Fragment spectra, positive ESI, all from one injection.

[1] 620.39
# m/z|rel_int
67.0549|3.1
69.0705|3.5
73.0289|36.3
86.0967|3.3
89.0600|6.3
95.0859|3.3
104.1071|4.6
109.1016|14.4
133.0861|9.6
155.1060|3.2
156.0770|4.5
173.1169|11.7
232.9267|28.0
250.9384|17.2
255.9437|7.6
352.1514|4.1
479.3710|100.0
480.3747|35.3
Low-mass fragments fit 133.0861 C6H13O3+, 109.1016 C8H13+, 89.0600 C4H9O2+, 73.0289 C3H5O2+. Retention time: 1298 s.

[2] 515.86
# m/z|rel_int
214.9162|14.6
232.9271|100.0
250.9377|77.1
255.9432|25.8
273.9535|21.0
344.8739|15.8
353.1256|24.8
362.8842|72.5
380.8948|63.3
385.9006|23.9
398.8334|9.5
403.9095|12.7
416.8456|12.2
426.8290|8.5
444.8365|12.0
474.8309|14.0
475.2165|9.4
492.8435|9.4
Likely inorganic or metal-containing ion. (p = 0.80). Retention time: 1299 s.

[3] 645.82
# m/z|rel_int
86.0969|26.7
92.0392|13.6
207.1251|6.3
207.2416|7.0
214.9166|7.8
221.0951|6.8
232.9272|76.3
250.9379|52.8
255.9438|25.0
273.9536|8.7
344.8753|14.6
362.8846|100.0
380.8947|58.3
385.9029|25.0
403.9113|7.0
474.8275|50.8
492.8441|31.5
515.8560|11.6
Likely inorganic or metal-containing ion. (p = 0.80). Retention time: 1299 s.

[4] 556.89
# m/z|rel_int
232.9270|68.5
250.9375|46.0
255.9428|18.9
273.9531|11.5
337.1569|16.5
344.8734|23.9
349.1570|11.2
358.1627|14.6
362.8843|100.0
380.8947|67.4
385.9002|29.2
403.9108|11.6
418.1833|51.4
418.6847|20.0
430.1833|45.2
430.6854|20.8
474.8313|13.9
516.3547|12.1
Likely inorganic or metal-containing ion. A better scan would help confirm this. (p = 0.78). Retention time: 1300 s.

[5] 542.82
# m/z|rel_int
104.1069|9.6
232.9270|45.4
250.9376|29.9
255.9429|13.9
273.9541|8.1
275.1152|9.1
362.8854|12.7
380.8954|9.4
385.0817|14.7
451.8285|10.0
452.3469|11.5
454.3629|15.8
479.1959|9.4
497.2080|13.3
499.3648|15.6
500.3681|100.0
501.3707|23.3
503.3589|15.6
Likely inorganic or metal-containing ion. A better scan would help confirm this. (p = 0.78). Retention time: 1301 s.

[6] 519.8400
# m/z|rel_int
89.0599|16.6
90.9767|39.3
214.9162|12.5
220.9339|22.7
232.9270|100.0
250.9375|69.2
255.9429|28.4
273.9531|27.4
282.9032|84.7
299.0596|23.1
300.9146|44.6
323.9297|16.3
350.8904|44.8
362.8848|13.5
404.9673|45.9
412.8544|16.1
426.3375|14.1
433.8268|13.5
Likely inorganic or metal-containing ion. (p = 0.80). Retention time: 1303 s.

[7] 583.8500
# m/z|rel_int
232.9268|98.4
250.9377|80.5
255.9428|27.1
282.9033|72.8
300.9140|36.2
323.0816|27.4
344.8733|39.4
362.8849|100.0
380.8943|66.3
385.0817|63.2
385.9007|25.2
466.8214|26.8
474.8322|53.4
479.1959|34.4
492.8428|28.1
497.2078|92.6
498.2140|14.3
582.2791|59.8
Likely inorganic or metal-containing ion. (p = 0.80). Retention time: 1304 s.

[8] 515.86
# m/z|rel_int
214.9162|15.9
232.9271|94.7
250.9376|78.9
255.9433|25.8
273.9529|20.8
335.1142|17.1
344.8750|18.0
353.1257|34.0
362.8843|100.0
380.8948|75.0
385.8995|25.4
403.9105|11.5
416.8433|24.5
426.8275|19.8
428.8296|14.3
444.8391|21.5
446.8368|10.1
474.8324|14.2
Likely inorganic or metal-containing ion. (p = 0.80). Retention time: 1305 s.

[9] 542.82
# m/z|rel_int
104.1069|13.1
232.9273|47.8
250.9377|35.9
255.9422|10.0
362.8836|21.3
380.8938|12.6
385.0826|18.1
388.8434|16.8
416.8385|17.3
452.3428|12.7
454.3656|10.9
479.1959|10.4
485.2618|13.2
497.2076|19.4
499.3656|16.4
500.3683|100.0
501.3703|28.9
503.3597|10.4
Likely inorganic or metal-containing ion. A better scan would help confirm this. (p = 0.77). Retention time: 1310 s.

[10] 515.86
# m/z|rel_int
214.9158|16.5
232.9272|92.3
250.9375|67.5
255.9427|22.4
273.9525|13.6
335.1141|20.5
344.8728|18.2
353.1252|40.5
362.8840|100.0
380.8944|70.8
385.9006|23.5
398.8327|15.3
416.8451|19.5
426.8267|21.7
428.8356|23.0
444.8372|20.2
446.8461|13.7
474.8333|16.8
Likely inorganic or metal-containing ion. (p = 0.80). Retention time: 1311 s.

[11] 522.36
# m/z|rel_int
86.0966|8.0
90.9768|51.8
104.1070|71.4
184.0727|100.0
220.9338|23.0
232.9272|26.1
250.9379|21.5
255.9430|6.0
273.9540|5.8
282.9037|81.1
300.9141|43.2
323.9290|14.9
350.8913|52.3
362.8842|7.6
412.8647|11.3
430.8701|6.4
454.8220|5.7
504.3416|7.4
Low-mass fragments fit 104.1070 C5H14NO+, 86.0966 C5H12N+. Possible markers: 104.1070 (choline). Retention time: 1312 s.

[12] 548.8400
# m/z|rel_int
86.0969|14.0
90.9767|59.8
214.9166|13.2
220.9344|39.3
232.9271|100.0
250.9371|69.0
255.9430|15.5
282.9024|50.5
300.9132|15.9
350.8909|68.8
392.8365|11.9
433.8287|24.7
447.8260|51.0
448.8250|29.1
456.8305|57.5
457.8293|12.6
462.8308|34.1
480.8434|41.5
Likely inorganic or metal-containing ion. (p = 0.80). Retention time: 1312 s.

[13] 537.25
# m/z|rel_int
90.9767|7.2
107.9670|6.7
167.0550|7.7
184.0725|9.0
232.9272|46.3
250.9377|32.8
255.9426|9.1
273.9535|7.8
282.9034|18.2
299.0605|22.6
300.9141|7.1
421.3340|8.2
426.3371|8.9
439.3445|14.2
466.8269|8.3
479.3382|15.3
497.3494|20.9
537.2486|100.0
No annotation. Retention time: 1313 s.

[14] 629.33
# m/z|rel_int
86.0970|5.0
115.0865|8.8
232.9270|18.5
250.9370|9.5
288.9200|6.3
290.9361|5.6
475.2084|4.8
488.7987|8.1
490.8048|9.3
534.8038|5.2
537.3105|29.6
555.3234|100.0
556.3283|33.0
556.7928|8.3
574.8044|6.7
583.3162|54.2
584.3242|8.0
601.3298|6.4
Low-mass fragments fit 115.0865 C5H11N2O+, 86.0970 C5H12N+. Retention time: 1316 s.

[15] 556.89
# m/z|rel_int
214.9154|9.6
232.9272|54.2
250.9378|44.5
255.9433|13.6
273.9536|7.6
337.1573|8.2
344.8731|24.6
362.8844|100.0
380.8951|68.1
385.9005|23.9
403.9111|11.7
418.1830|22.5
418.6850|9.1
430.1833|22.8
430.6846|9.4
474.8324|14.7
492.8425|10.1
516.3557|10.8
Likely inorganic or metal-containing ion. A better scan would help confirm this. (p = 0.78). Retention time: 1318 s.

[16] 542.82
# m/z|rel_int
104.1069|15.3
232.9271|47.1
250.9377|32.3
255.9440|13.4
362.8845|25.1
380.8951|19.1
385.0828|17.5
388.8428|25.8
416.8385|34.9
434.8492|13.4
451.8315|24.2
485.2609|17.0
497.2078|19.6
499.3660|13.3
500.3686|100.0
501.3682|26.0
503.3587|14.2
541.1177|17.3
Likely inorganic or metal-containing ion. A better scan would help confirm this. (p = 0.78). Retention time: 1319 s.

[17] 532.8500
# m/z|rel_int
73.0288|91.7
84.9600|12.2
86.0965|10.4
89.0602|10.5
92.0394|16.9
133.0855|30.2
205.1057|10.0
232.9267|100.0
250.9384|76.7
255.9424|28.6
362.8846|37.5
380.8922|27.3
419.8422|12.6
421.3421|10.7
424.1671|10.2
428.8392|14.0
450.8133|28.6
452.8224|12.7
Likely inorganic or metal-containing ion. (p = 0.80). Retention time: 1319 s.

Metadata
Sample origin: Nostoc punctiforme
MS platform: Q Exactive
Preparation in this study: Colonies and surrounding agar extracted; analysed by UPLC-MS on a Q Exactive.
Study design: Nostoc punctiforme wild type and a pks2 knockout mutant were grown on nitrogen-replete (BG11) and nitrogen-free (BG110) agar. Colonies and surrounding agar were extracted to compare metabolite profiles between mutant and wild type.
Strain: ATCC 29133 (PCC 73102)
Genotype: pks2 knockout
Extract: agar surrounding colonies
Title: Nostoc punctiforme ATCC 29133
